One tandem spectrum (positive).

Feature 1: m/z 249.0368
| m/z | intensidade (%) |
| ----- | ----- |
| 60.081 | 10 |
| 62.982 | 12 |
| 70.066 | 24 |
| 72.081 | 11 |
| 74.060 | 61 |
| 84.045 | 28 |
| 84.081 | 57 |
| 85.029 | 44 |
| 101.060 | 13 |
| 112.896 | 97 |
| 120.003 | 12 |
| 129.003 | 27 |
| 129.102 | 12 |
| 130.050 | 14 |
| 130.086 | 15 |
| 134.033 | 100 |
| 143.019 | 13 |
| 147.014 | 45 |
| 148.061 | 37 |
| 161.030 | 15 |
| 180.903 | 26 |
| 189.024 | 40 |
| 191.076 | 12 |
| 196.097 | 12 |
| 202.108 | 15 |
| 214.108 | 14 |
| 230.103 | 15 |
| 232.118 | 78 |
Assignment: Low-mass fragments fit 130.050 C5H8NO3+, 85.029 C4H5O2+, 84.045 C4H6NO+, 74.060 C3H8NO+, 72.081 C4H10N+, 70.066 C4H8N+. Retention 0.3 min.

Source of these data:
Organism or sample type: Rattus
Instrument: Q Exactive
Preparation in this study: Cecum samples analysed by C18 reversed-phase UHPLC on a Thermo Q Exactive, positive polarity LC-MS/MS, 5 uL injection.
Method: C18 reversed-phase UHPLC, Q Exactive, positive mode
Material: cecum
Study: SEED - Rat Cecum
Tags: SEED, CMI, rat, cecum
MassIVE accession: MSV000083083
